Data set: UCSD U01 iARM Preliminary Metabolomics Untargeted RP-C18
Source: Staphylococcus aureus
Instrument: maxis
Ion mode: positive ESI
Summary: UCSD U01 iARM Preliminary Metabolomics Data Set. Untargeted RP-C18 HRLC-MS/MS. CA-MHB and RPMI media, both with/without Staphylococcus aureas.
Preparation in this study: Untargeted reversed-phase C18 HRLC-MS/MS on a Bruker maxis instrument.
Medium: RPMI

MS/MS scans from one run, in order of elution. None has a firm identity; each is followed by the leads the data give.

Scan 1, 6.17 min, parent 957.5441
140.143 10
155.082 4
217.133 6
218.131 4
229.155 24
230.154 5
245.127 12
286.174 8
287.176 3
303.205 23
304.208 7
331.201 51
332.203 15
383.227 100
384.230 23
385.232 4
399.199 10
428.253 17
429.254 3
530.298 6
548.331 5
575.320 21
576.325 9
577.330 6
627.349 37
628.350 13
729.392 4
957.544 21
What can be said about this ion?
Likely formula C51H72N8O10 ([M+H]+, ion C51H73N8O10+). Estimated probability 0.81.
Peak assignments: 140.143 = C9H18N+; 217.133 = C13H17N2O+; 230.154 = C15H20NO+; 286.174 = C8H24N5O6+; 957.544 = C51H73N8O10+ (precursor)

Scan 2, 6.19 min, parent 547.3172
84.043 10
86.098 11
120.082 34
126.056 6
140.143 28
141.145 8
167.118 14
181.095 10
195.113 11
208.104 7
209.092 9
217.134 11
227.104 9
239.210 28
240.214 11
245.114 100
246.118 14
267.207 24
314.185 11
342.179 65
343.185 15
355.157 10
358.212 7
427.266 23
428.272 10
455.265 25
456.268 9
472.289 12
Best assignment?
Losses from the precursor: C2H5NO2 to 472.289. Fragments with one fitting formula: 140.143 C9H18N+, 120.082 C8H10N+, 86.098 C5H12N+.

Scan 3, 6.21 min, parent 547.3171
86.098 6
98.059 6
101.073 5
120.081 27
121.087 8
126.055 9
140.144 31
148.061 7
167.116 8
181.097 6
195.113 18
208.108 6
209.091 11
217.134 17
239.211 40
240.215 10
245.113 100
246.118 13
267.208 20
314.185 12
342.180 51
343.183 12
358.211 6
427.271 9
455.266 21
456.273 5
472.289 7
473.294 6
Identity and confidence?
Fragments with one fitting formula: 140.144 C9H18N+, 101.073 C4H9N2O+, 86.098 C5H12N+.

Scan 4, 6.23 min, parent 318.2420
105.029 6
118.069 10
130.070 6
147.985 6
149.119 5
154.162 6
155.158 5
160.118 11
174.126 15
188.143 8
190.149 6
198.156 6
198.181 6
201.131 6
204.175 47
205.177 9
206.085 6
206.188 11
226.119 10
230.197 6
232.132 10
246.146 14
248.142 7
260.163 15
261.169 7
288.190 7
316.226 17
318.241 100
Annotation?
Best ion formula, uncertain: C20H32NO2+.

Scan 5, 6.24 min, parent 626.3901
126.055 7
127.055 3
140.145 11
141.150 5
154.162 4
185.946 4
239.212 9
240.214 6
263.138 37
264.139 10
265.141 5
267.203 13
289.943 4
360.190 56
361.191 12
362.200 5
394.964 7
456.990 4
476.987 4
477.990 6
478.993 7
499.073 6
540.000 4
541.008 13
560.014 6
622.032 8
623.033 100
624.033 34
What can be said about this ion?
Best ion formula, uncertain: C34H52N5O6+. Some main peaks are unassigned, so the spectrum may be mixed.

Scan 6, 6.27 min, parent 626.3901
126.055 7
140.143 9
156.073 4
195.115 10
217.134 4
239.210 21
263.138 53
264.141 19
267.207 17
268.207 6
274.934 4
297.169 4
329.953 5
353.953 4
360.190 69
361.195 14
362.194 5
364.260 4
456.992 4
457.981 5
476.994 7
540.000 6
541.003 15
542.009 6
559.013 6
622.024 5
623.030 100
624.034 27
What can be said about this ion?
Best ion formula, uncertain: C34H52N5O6+. Estimated probability 0.58.
Peak assignments: 126.055 = C6H8NO2+; 140.143 = C9H18N+; 195.115 = C10H15N2O2+; 217.134 = C13H17N2O+

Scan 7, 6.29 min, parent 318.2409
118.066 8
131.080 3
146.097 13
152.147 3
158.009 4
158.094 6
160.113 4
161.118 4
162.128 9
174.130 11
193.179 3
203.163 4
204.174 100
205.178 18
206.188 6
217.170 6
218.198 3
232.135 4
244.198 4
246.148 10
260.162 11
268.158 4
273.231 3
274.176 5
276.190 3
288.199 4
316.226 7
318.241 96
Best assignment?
Best ion formula, uncertain: C20H32NO2+. Estimated probability 0.60.
Peak assignments: 118.066 = C8H8N+; 146.097 = C10H12N+ (C10H20O2 lost); 160.113 = C11H14N+ (C9H18O2 lost); 162.128 = C11H16N+ (C9H16O2 lost); 204.174 = C14H22N+ (C6H10O2 lost); 232.135 = C14H18NO2+ (C6H14 lost); 246.148 = C15H20NO2+ (C5H12 lost); 288.199 = C18H26NO2+ (C2H6 lost); 318.241 = C20H32NO2+ (precursor)

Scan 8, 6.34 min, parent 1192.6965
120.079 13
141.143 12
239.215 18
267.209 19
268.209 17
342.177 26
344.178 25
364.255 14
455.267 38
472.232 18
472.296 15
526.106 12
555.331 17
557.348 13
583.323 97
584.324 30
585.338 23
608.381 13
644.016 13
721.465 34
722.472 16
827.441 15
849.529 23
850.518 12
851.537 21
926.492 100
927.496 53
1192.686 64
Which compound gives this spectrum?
Best ion formula, uncertain: C60H94N11O14+. Estimated probability 0.59.
Peak assignments: 239.215 = C14H27N2O+

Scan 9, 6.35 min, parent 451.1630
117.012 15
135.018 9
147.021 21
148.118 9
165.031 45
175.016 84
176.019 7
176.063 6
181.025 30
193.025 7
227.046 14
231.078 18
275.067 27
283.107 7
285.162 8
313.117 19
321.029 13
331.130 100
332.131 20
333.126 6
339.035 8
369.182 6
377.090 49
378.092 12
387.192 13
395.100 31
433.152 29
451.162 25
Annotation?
Best ion formula, uncertain: C19H33O8P2+. Estimated probability 0.61.
Peak assignments: 147.021 = C5H8O3P+; 165.031 = C5H10O4P+; 175.016 = C6H8O4P+; 181.025 = C5H10O5P+; 193.025 = C6H10O5P+; 227.046 = C10H12O4P+; 231.078 = C10H16O4P+; 285.162 = C15H26O3P+ (C4H7O5P lost); 321.029 = C11H15O7P2+ (C8H18O lost); 369.182 = C19H30O5P+ (H3O3P lost); 377.090 = C15H23O7P2+ (C4H10O lost); 395.100 = C15H25O8P2+ (C4H8 lost); 433.152 = C19H31O7P2+ (H2O lost); 451.162 = C19H33O8P2+ (precursor)

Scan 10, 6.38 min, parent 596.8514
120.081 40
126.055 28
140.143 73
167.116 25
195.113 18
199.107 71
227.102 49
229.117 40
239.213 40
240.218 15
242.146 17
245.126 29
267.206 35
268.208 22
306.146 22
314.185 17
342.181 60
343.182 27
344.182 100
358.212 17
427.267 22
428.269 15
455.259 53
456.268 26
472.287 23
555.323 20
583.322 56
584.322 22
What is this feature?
Fragments with one fitting formula: 140.143 C9H18N+.

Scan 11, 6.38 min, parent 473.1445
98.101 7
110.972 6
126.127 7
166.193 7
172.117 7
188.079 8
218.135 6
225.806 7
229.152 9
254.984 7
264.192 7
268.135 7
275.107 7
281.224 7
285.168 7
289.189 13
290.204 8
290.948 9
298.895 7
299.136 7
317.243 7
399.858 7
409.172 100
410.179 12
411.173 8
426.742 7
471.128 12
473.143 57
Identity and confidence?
Fragments with one fitting formula: 126.127 C8H16N+.

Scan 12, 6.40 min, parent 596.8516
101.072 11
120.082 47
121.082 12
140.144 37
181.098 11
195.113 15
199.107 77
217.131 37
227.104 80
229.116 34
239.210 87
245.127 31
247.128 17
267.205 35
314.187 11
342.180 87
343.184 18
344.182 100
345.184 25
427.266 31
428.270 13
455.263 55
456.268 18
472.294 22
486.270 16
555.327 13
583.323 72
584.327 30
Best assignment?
Fragments with one fitting formula: 140.144 C9H18N+, 101.072 C4H9N2O+.

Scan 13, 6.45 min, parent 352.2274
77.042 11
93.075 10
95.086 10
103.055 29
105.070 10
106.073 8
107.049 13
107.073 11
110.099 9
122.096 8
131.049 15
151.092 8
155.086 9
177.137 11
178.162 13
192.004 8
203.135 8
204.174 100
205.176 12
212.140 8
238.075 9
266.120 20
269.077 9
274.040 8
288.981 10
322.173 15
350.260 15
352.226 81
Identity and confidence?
Best ion formula, uncertain: C23H30NO2+. Estimated probability 0.69.
Candidates for C23H29NO2 [M+H]+, with the chance of each: Cc1ccc(CCC2CCN(C(=O)CCc3ccccc3O)CC2)cc1 (14%); other (86%)
Peak assignments: 95.086 = C7H11+; 103.055 = C8H7+; 105.070 = C8H9+; 107.049 = C7H7O+; 122.096 = C8H12N+; 131.049 = C9H7O+; 155.086 = C12H11+ (C11H19NO2 lost); 204.174 = C14H22N+ (C9H8O2 lost); 266.120 = C17H16NO2+ (C6H14 lost); 352.226 = C23H30NO2+ (precursor)

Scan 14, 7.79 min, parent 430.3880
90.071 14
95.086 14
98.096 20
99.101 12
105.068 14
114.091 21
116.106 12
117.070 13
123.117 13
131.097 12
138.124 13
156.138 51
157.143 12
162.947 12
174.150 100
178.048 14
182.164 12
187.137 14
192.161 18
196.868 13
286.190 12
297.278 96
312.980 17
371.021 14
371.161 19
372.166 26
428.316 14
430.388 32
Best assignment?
[M]+ of C25H52NO4; a weak lead is bis(2-hydroxyethyl)-methyl-(2-octadecanoyloxyethyl)azanium, CCCCCCCCCCCCCCCCCC(=O)OCC[N+](C)(CCO)CCO or something close to it. This scan alone may not settle the call. Estimated probability 0.51.
Candidates, with the chance of each: bis(2-hydroxyethyl)-methyl-(2-octadecanoyloxyethyl)azanium, CCCCCCCCCCCCCCCCCC(=O)OCC[N+](C)(CCO)CCO as [M]+ (51%); 2-(2-prop-2-enoxyethoxy)ethyl octadecanoate, C=CCOCCOCCOC(=O)CCCCCCCCCCCCCCCCC as [M+NH4]+ (3%); 2-[2-[2-(methylamino)ethoxy]ethoxy]ethyl octadecanoate, CCCCCCCCCCCCCCCCCC(=O)OCCOCCOCCNC as [M+H]+ (3%); other (43%)
Peak assignments: 95.086 = C7H11+; 98.096 = C6H12N+; 114.091 = C6H12NO+; 116.106 = C6H14NO+; 117.070 = C9H9+; 123.117 = C9H15+; 156.138 = C9H18NO+; 174.150 = C9H20NO2+; 192.161 = C9H22NO3+; 297.278 = C19H37O2+ (C6H15NO2 lost); 430.388 = C25H52NO4+ (precursor)

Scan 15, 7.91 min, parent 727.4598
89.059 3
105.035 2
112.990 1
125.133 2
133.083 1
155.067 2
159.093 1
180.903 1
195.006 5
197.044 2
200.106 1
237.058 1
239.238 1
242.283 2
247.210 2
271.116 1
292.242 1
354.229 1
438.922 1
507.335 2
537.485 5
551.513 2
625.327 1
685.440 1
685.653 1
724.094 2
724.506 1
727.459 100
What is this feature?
Best ion formula, uncertain: C37H68NaO12+. This ion alone may not settle the call.

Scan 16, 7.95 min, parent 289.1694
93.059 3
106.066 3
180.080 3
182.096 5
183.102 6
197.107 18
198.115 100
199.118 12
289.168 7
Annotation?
Tentatively DTPD, Cc1ccccc1Nc1ccc(Nc2ccccc2C)cc1 (C20H20N2, [M+H]+). Estimated probability 0.68.
Candidates for C20H20N2 [M+H]+, with the chance of each: DTPD, Cc1ccccc1Nc1ccc(Nc2ccccc2C)cc1 (68%); 1-N,4-N-bis(4-methylphenyl)benzene-1,4-diamine, Cc1ccc(Nc2ccc(Nc3ccc(C)cc3)cc2)cc1 (8%); 1-N,4-N-bis(3-methylphenyl)benzene-1,4-diamine, Cc1cccc(Nc2ccc(Nc3cccc(C)c3)cc2)c1 (3%); other (21%)
Peak assignments: 182.096 = C13H12N+ (C7H9N lost); 197.107 = C13H13N2+ (C7H8 lost); 289.168 = C20H21N2+ (precursor)

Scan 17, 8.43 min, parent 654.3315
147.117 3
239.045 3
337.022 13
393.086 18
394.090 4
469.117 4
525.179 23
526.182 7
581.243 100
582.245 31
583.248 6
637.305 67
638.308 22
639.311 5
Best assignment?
Losses from the precursor: NH3 to 637.305. Ranked ion formulas (unconfirmed): C42H44N3O4+ (score 0.17, explains 100%); C36H48NO10+ (score 0.12, explains 100%).

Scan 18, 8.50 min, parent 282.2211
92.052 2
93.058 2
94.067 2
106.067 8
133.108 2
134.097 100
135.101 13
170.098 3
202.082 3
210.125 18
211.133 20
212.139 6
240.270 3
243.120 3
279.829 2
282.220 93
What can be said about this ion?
[M+H]+ of C20H27N; a weak lead is DBDPA, CC(C)(C)c1ccc(Nc2ccc(C(C)(C)C)cc2)cc1 or something close to it. This scan alone may not settle the call. Estimated probability 0.59.
Candidates for C20H27N [M+H]+, with the chance of each: DBDPA, CC(C)(C)c1ccc(Nc2ccc(C(C)(C)C)cc2)cc1 (35%); N-phenyl-4-(2,4,4-trimethylpentan-2-yl)aniline, CC(C)(C)CC(C)(C)c1ccc(Nc2ccccc2)cc1 (17%); other (48%)
Peak assignments: 106.067 = C7H8N+ (C13H20 lost); 134.097 = C9H12N+ (C11H16 lost); 282.220 = C20H28N+ (precursor)

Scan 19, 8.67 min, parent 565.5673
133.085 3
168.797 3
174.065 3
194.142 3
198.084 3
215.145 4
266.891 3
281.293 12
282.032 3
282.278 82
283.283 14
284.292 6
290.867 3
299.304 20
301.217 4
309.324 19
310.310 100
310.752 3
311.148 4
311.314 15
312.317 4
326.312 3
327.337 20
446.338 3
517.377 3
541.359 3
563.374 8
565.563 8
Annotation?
Likely N-[2-(hexadecanoylamino)ethyl]octadecanamide, CCCCCCCCCCCCCCCCCC(=O)NCCNC(=O)CCCCCCCCCCCCCCC or a close isomer (C36H72N2O2, [M+H]+). Estimated probability 0.71.
Candidates for C36H72N2O2 [M+H]+, with the chance of each: N-[2-(hexadecanoylamino)ethyl]octadecanamide, CCCCCCCCCCCCCCCCCC(=O)NCCNC(=O)CCCCCCCCCCCCCCC (71%); other (29%)
Peak assignments: 281.293 = C18H37N2+; 282.278 = C18H36NO+; 299.304 = C18H39N2O+; 309.324 = C20H41N2+; 310.310 = C20H40NO+; 327.337 = C20H43N2O+; 565.563 = C36H73N2O2+ (precursor)
